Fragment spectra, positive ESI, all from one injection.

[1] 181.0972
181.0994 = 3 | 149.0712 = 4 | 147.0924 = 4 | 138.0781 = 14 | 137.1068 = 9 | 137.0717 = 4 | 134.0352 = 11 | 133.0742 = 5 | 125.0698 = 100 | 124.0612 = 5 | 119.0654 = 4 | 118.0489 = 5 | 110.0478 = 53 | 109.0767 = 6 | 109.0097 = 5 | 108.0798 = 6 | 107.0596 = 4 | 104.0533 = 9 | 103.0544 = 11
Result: Best ion formula, uncertain: C9H13N2O2+. Observed at 382 s.
Peak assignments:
m/z 103.0544 C8H7+
m/z 107.0596 C6H7N2+
m/z 108.0798 C7H10N+
m/z 109.0767 C6H9N2+
m/z 125.0698 C6H9N2O+
m/z 133.0742 C8H9N2+
m/z 137.1068 C8H13N2+
m/z 149.0712 C8H9N2O+

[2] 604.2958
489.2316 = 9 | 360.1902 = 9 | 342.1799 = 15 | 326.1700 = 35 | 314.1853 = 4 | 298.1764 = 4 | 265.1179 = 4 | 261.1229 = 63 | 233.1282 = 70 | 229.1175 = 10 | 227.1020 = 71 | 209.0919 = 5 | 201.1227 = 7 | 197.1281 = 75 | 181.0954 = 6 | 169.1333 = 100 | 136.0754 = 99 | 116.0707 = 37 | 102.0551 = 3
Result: Likely beta-casochemotide-1, CC(C)C(NC(=O)C1CCCN1C(=O)C(N)Cc1ccc(O)cc1)C(=O)NC(CCC(=O)O)C(=O)N1CCCC1C(=O)O or a close isomer (C29H41N5O9, [M+H]+). Observed at 396 s.
Possible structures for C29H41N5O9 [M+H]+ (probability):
79% beta-casochemotide-1, CC(C)C(NC(=O)C1CCCN1C(=O)C(N)Cc1ccc(O)cc1)C(=O)NC(CCC(=O)O)C(=O)N1CCCC1C(=O)O
21% something else
Peak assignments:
m/z 116.0707 C5H10NO2+
m/z 136.0754 C8H10NO+
m/z 169.1333 C9H17N2O+
m/z 197.1281 C10H17N2O2+
m/z 201.1227 C9H17N2O3+
m/z 209.0919 C10H13N2O3+
m/z 227.1020 C10H15N2O4+
m/z 229.1175 C10H17N2O4+
m/z 233.1282 C13H17N2O2+
m/z 261.1229 C14H17N2O3+
m/z 265.1179 C13H17N2O4+
m/z 314.1853 C18H24N3O2+
m/z 489.2316 C24H33N4O7+

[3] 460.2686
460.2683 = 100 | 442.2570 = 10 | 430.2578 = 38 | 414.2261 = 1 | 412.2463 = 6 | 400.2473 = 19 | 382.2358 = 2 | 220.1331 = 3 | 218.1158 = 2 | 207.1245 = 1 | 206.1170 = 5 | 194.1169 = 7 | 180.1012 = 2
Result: Best ion formula, uncertain: C26H38NO6+. Observed at 427 s.
Peak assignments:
m/z 180.1012 C10H14NO2+
m/z 194.1169 C11H16NO2+
m/z 206.1170 C12H16NO2+
m/z 218.1158 C13H16NO2+
m/z 220.1331 C13H18NO2+
m/z 382.2358 C24H32NO3+
m/z 400.2473 C24H34NO4+
m/z 412.2463 C25H34NO4+
m/z 430.2578 C25H36NO5+
m/z 442.2570 C26H36NO5+
m/z 460.2683 C26H38NO6+ precursor

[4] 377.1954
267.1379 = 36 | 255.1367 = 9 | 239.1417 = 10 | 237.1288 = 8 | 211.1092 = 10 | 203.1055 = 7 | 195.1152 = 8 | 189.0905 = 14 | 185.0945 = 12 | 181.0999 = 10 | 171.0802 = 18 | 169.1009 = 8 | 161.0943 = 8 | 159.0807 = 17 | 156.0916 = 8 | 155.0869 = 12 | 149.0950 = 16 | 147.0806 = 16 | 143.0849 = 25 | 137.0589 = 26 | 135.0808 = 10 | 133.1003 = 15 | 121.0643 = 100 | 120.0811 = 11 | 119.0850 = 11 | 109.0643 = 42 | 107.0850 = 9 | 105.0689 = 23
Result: Tentative formulas, best first: C21H29O6+ (score 0.61, explains 96%); C22H25N4O2+ (score 0.18, explains 100%). The first would be C21H28O6 as [M+H]+. Under C21H29O6+: fragment formulas: 267.1379 C18H19O2+, 255.1367 C17H19O2+, 239.1417 C17H19O+, 211.1092 C15H15O+, 203.1055 C13H15O2+, 195.1152 C15H15+, 189.0905 C12H13O2+, 185.0945 C13H13O+, 181.0999 C14H13+, 171.0802 C12H11O+, 169.1009 C13H13+, 161.0943 C11H13O+, 159.0807 C11H11O+, 155.0869 C12H11+, 149.0950 C10H13O+, 147.0806 C10H11O+, 143.0849 C11H11+, 137.0589 C8H9O2+, 135.0808 C9H11O+, 133.1003 C10H13+, 121.0643 C8H9O+, 119.0850 C9H11+, 109.0643 C7H9O+, 107.0850 C8H11+, 105.0689 C8H9+. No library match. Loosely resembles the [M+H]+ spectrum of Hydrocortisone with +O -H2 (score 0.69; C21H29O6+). Observed at 473 s.

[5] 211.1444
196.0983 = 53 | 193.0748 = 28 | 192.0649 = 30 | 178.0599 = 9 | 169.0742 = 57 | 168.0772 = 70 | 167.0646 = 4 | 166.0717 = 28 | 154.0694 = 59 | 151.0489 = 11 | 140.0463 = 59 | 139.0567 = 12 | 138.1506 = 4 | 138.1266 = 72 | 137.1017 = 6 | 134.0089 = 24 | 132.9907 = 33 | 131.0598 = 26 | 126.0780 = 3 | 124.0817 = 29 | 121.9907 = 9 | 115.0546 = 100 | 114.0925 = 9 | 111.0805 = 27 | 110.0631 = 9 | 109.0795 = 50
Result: Best ion formula, uncertain: C11H19N2O2+. The call may need more than this one scan. Some main peaks are unassigned, so the spectrum may be mixed. Observed at 640 s.

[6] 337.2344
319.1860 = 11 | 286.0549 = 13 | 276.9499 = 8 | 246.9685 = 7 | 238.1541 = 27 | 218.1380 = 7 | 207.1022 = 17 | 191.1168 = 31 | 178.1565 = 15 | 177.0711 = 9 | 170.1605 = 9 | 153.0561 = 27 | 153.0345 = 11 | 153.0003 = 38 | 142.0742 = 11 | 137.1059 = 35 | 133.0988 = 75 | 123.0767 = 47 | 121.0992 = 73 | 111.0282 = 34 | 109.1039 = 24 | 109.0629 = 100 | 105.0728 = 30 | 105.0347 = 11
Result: Best ion formula, uncertain: C20H33O4+. The call may need more than this one scan. Some main peaks are unassigned, so the spectrum may be mixed. Observed at 1004 s.

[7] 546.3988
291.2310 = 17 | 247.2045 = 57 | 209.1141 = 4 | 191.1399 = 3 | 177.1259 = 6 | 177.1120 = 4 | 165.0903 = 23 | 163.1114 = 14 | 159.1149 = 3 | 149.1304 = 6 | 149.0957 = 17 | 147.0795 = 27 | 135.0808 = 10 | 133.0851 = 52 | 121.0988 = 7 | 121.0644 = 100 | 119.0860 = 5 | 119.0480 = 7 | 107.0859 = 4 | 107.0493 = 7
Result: [M+NH4]+ of C29H52O8; a weak lead is CCCCCCCCCc1ccc(OCCOCCOCCOCCOCCOCCOCCO)cc1 or something close to it. Observed at 1103 s.
Possible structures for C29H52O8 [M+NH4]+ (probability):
21% CCCCCCCCCc1ccc(OCCOCCOCCOCCOCCOCCOCCO)cc1
17% CCCCCCC(C)(C)c1ccc(OCCOCCOCCOCCOCCOCCOCCO)cc1
62% something else
Peak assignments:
m/z 107.0493 C7H7O+
m/z 107.0859 C8H11+
m/z 119.0480 C8H7O+
m/z 119.0860 C9H11+
m/z 121.0644 C8H9O+
m/z 135.0808 C9H11O+
m/z 147.0795 C10H11O+
m/z 149.0957 C10H13O+
m/z 163.1114 C11H15O+
m/z 165.0903 C10H13O2+
m/z 177.1259 C12H17O+
m/z 247.2045 C17H27O+
m/z 291.2310 C19H31O2+

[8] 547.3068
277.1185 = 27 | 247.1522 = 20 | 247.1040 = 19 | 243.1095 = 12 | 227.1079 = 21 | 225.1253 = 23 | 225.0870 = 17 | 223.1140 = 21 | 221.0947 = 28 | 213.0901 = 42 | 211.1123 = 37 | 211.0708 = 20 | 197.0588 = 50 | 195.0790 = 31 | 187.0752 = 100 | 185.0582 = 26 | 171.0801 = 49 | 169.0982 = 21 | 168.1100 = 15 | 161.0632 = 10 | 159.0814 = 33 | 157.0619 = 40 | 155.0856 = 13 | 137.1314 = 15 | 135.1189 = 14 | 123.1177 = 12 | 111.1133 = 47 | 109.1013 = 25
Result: Fragments with one fitting formula: 155.0856 C12H11+, 123.1177 C9H15+, 109.1013 C8H13+. No confident formula. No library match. Observed at 1317 s.

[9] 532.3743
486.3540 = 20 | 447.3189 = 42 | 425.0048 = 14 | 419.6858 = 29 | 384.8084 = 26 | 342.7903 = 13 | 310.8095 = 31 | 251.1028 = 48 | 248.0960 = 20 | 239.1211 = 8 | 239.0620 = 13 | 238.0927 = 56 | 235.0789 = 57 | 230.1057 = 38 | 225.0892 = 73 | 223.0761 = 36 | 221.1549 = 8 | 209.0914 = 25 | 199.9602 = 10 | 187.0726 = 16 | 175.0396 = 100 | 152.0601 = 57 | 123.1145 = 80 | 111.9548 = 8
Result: Tentative formulas, best first: C26H56NNaO6P+ (score 0.11, explains 77%). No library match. Observed at 1487 s.

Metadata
Species named by the depositors: Environmental
Acquired on: Agilent 6545 LC/Q-TOF
This injection: medium: GAM medium; treatment: Hydrocortisone
Project: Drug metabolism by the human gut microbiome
